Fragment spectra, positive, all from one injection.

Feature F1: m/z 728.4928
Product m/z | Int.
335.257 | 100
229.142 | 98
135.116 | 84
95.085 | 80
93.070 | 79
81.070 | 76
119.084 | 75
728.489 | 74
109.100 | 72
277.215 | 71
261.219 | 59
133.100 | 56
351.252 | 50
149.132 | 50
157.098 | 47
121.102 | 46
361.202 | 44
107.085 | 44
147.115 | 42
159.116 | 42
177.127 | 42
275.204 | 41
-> By mass alone: 95.085 C7H11+, 93.070 C7H9+, 81.070 C6H9+. tR 10.0 min.

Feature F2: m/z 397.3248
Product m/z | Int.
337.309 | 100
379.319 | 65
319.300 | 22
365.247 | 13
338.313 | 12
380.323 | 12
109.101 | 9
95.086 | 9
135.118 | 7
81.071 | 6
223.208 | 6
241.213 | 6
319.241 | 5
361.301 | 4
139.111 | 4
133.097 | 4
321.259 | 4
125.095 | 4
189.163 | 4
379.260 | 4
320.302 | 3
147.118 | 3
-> By mass alone: 95.086 C7H11+, 81.071 C6H9+. tR 10.1 min.

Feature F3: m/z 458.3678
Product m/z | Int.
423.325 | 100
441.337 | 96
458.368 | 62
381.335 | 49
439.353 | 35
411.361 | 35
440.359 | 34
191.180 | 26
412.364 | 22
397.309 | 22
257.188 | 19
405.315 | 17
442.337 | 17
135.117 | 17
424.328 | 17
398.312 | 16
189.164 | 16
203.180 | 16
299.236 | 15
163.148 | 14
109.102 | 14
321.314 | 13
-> Neutral losses: H2O to 440.359, CH2O2 to 412.364. By mass alone: 109.102 C8H13+. tR 10.1 min.

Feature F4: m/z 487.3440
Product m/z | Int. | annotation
153.091 | 100 | C9H13O2+
487.341 | 37 | C30H47O5+ (precursor)
469.331 | 32 | C30H45O4+
453.333 | 17 | 
451.320 | 14 | C30H43O3+
125.096 | 13 | C8H13O+
470.334 | 13 | 
471.349 | 13 | 
109.101 | 9 | C8H13+
135.080 | 9 | 
107.085 | 7 | C8H11+
452.324 | 6 | 
317.250 | 5 | C21H33O2+
319.227 | 5 | C20H31O3+
95.085 | 5 | C7H11+
151.112 | 5 | C10H15O+
149.095 | 5 | 
435.327 | 4 | 
137.096 | 4 | C9H13O+
154.096 | 4 | 
161.131 | 4 | 
121.101 | 4 | 
-> Composition C30H47O5+; not identified further. A better scan would help confirm this. Estimated probability 0.91. tR 10.2 min.

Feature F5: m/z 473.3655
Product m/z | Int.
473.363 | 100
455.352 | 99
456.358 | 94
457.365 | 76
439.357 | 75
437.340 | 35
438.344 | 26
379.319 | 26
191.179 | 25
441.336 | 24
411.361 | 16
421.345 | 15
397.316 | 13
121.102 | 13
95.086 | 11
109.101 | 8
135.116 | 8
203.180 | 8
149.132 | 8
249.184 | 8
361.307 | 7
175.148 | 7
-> Composition C30H49O4+; not identified further. A better scan would help confirm this. tR 10.2 min.

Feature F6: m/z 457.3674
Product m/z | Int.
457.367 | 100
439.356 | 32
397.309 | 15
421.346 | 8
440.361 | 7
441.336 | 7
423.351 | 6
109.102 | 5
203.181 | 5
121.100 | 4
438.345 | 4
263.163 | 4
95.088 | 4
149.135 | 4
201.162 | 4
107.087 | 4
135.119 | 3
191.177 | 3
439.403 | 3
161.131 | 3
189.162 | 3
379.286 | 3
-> Composition C30H49O3+; not identified further. tR 10.2 min.

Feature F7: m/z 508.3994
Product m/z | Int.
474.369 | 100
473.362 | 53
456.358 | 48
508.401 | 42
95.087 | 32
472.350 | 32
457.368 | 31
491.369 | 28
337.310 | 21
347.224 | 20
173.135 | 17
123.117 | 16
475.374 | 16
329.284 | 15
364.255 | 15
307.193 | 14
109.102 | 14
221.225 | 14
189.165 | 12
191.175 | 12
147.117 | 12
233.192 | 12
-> Best ion formula, uncertain: C30H54NO5+. tR 10.2 min.

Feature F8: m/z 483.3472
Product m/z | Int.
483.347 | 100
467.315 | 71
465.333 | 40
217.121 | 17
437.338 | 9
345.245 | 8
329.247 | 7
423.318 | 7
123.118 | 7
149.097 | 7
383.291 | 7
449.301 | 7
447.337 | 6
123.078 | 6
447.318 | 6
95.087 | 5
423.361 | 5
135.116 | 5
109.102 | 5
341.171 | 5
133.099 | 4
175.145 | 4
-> By mass alone: 149.097 C10H13O+, 109.102 C8H13+, 95.087 C7H11+. tR 10.3 min.

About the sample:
Source given for the study: eudicotyledons
Mass spectrometer: Maxis II q-TOF
Preparation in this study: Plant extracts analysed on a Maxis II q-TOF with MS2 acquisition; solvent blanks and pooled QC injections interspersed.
Title: Various plant parts
